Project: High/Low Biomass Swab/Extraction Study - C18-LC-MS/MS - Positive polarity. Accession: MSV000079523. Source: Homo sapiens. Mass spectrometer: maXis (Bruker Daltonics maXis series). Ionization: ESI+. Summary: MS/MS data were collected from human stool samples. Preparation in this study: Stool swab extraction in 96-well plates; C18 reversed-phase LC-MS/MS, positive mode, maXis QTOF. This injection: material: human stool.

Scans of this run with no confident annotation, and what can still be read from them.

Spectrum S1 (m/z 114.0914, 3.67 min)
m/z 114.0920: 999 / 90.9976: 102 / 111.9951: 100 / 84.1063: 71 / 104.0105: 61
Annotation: Best ion formula, uncertain: C6H12NO+.

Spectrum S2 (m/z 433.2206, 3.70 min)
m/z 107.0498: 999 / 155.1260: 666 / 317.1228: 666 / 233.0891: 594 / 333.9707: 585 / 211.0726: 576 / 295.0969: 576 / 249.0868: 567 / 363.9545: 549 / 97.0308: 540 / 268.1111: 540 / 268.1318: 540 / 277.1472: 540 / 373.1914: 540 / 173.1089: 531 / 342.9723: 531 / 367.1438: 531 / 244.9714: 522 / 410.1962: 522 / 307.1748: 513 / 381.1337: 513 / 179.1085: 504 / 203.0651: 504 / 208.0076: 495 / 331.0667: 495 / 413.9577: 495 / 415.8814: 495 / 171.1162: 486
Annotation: Best ion formula, uncertain: C24H33O7+. A better scan would help confirm this. Some main peaks are unassigned, so the spectrum may be mixed.

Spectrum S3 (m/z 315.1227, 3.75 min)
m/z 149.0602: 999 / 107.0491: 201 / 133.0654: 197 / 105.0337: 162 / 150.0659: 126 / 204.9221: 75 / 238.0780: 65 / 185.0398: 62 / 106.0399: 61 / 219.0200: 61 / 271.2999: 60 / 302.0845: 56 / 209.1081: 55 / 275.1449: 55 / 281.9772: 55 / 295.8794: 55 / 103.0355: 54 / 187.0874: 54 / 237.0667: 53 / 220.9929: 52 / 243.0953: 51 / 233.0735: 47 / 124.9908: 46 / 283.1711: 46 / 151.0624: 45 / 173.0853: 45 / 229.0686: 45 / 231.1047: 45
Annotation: Likely formula C18H18O5 ([M+H]+, ion C18H19O5+).
Structure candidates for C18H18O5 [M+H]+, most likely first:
  Diethylene glycol dibenzoate, O=C(OCCOCCOC(=O)c1ccccc1)c1ccccc1 0.31
  2,2'-[Oxybis(2,1-ethanediyloxy)]dibenzaldehyde, O=Cc1ccccc1OCCOCCOc1ccccc1C=O 0.04
  not listed 0.65
Annotated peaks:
  105.0337 C7H5O+
  107.0491 C7H7O+
  133.0654 C9H9O+ (C9H10O4 lost)
  149.0602 C9H9O2+ (C9H10O3 lost)

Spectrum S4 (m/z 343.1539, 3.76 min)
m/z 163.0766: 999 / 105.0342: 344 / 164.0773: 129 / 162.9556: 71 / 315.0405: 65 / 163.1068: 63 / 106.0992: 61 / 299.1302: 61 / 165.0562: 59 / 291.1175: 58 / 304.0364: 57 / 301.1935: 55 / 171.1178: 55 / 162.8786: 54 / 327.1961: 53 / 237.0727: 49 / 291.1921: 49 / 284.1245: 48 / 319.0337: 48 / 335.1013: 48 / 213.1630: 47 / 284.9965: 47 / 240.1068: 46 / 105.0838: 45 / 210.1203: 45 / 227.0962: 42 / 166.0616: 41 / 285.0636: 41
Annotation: Tentatively Di(propylene glycol) dibenzoate, CC(COCC(C)OC(=O)c1ccccc1)OC(=O)c1ccccc1 (C20H22O5, [M+H]+).
Structure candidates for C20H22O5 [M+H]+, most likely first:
  Di(propylene glycol) dibenzoate, CC(COCC(C)OC(=O)c1ccccc1)OC(=O)c1ccccc1 0.54
  2-(2-benzoyloxypropoxy)propyl benzoate, CC(COC(=O)c1ccccc1)OCC(C)OC(=O)c1ccccc1 0.08
  3-(3-benzoyloxypropoxy)propyl benzoate, O=C(OCCCOCCCOC(=O)c1ccccc1)c1ccccc1 0.05
  not listed 0.33
Annotated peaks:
  105.0342 C7H5O+
  163.0766 C10H11O2+ (C10H12O3 lost)
  165.0562 C9H9O3+ (C11H14O2 lost)
  171.1178 C13H15+ (C7H8O5 lost)
  213.1630 C16H21+ (C4H2O5 lost)
  299.1302 C18H19O4+ (C2H4O lost)

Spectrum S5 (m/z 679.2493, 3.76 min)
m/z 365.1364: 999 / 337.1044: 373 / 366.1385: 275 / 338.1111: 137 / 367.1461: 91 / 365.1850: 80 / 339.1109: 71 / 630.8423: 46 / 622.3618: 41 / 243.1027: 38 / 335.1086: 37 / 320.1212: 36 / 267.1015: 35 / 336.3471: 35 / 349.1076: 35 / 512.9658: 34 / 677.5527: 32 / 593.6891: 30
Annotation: Ranked ion formulas (unconfirmed): C33H40N2NaO12+ (score 0.09, explains 77%).

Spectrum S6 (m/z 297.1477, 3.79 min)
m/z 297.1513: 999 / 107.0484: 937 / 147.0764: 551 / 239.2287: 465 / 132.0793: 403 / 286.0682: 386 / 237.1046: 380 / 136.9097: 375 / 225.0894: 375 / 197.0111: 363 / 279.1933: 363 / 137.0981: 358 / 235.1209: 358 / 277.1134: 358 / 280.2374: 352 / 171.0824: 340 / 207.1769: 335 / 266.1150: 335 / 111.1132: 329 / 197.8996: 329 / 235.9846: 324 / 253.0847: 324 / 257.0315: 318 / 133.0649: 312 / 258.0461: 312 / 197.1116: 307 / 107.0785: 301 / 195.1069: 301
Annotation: Best ion formula, uncertain: C19H21O3+. A better scan would help confirm this. Some main peaks are unassigned, so the spectrum may be mixed.

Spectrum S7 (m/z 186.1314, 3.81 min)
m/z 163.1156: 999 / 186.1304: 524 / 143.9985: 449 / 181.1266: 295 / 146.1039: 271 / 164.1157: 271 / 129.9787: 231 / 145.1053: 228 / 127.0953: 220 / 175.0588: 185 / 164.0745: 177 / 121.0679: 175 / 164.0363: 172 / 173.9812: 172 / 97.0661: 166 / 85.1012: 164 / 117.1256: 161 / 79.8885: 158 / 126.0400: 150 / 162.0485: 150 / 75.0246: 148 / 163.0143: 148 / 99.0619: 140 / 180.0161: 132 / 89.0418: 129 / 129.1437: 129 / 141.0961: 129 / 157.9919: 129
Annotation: By mass alone: 85.1012 C6H13+.

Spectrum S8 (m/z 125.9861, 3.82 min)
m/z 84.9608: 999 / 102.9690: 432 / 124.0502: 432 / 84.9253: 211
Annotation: Reads as inorganic or metal-containing ion. A better scan would help confirm this.

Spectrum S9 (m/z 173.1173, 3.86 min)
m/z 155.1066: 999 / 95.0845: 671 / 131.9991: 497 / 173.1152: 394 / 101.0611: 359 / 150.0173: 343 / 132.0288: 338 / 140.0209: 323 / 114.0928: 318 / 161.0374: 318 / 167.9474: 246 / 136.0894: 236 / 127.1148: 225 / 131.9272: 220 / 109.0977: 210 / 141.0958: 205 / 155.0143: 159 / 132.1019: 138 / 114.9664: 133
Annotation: Best ion formula, uncertain: C9H17O3+.

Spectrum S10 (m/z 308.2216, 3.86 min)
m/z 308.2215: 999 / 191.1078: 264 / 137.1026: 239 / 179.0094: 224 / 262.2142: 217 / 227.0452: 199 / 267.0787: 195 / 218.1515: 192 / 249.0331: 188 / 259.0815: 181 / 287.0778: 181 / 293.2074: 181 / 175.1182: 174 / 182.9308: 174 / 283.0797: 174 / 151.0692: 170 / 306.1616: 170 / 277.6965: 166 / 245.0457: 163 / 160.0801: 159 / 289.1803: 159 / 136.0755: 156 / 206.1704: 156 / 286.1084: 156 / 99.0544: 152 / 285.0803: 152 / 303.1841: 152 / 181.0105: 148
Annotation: Best ion formula, uncertain: C18H30NO3+. Some main peaks are unassigned, so the spectrum may be mixed.

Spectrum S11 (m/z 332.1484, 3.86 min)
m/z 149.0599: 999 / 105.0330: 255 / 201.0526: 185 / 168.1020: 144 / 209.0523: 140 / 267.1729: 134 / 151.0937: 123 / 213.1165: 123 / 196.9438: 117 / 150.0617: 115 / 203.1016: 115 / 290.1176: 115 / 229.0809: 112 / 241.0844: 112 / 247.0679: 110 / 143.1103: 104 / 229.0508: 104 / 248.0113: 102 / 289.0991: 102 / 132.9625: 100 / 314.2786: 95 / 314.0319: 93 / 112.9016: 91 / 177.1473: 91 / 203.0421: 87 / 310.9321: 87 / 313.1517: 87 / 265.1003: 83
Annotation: Best ion formula, uncertain: C18H22NO5+. A better scan would help confirm this.
Structure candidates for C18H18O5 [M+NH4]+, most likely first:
  Diethylene glycol dibenzoate, O=C(OCCOCCOC(=O)c1ccccc1)c1ccccc1 0.25
  not listed 0.75
Annotated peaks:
  105.0330 C7H5O+
  149.0599 C9H9O2+ (C9H13NO3 lost)
  168.1020 C9H14NO2+ (C9H8O3 lost)
  229.0508 C13H9O4+ (C5H13NO lost)
  241.0844 C15H13O3+ (C3H9NO2 lost)

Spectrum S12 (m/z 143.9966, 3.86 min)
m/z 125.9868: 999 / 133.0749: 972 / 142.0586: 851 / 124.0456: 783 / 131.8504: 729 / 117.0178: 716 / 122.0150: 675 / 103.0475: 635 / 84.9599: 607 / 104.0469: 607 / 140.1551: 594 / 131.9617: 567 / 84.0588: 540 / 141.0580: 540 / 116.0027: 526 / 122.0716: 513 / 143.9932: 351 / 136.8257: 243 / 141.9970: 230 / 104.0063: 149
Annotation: Neutral losses: H2O to 125.9868, CO to 116.0027.

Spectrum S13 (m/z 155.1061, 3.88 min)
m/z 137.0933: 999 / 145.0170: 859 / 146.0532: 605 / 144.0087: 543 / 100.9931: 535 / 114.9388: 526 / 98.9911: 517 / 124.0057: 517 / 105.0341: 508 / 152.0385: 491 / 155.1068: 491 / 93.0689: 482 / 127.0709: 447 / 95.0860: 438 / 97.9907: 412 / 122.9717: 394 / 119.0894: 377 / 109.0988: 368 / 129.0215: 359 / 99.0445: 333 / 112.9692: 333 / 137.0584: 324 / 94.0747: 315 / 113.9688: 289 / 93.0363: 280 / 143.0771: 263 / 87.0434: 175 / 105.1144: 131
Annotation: Best ion formula, uncertain: C9H15O2+. Some main peaks are unassigned, so the spectrum may be mixed.

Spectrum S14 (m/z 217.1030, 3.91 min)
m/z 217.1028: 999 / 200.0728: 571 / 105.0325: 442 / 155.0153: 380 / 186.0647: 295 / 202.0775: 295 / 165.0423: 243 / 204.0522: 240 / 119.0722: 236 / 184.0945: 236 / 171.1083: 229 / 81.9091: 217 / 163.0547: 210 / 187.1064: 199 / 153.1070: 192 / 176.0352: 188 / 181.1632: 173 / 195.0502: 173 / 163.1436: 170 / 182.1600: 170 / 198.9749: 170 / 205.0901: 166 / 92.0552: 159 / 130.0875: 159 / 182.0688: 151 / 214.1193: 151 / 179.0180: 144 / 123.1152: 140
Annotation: Composition C9H17N2O2S+; not identified further. A better scan would help confirm this.

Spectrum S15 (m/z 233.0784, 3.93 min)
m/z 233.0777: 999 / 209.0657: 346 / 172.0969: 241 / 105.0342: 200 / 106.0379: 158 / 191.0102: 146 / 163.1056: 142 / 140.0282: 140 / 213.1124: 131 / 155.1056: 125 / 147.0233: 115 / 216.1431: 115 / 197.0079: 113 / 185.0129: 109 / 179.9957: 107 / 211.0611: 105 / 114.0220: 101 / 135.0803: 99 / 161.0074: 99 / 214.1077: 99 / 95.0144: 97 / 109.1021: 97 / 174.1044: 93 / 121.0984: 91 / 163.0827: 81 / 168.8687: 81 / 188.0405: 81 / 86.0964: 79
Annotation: By mass alone: 109.1021 C8H13+, 86.0964 C5H12N+. Often a marker: 86.0964 (leucine or isoleucine immonium); isomers are possible.

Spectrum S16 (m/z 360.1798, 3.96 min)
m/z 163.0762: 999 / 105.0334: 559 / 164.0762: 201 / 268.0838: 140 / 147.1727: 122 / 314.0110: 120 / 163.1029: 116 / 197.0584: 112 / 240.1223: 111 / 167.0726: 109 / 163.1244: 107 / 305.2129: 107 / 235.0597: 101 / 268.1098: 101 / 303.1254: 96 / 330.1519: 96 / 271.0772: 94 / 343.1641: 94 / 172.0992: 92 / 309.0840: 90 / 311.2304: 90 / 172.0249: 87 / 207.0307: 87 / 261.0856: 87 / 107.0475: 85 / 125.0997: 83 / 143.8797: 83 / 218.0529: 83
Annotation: Best ion formula, uncertain: C20H26NO5+.
Structure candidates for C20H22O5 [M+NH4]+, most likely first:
  Di(propylene glycol) dibenzoate, CC(COCC(C)OC(=O)c1ccccc1)OC(=O)c1ccccc1 0.30
  2-(2-benzoyloxypropoxy)propyl benzoate, CC(COC(=O)c1ccccc1)OCC(C)OC(=O)c1ccccc1 0.19
  3-(2-benzoyloxypropoxy)propyl benzoate, CC(COCCCOC(=O)c1ccccc1)OC(=O)c1ccccc1 0.16
  not listed 0.35
Annotated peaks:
  105.0334 C7H5O+
  163.0762 C10H11O2+ (C10H15NO3 lost)
  172.0249 C6H6NO5+ (C14H20 lost)
  197.0584 C13H9O2+ (C7H17NO3 lost)
  207.0307 C10H7O5+ (C10H19N lost)
  235.0597 C12H11O5+ (C8H15N lost)
  240.1223 C12H18NO4+ (C8H8O lost)

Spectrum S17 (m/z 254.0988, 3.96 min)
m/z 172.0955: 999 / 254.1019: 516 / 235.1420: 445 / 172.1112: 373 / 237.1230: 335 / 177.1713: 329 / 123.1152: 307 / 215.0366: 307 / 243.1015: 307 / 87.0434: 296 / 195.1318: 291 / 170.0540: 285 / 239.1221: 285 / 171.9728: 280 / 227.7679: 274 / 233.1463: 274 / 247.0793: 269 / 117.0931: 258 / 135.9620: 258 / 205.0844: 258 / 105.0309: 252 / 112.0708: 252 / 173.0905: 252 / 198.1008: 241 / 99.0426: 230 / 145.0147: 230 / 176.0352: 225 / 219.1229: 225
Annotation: Best ion formula, uncertain: C10H17NNaO5+. A better scan would help confirm this. Some main peaks are unassigned, so the spectrum may be mixed.

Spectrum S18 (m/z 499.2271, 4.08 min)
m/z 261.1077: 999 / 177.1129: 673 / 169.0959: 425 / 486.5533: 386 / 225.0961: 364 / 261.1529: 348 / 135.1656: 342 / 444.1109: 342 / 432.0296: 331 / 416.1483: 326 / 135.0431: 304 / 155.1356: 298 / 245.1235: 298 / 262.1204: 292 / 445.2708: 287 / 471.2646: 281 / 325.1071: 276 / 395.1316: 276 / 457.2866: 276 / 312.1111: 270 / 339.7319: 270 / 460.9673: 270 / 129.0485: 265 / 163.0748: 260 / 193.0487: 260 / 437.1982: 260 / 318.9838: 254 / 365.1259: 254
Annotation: Best ion formula, uncertain: C26H36NaO8+. This ion alone may not settle the call. Some main peaks are unassigned, so the spectrum may be mixed.

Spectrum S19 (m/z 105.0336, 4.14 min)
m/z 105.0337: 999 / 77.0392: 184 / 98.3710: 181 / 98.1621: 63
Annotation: Composition C7H5O+; not identified further. A better scan would help confirm this.
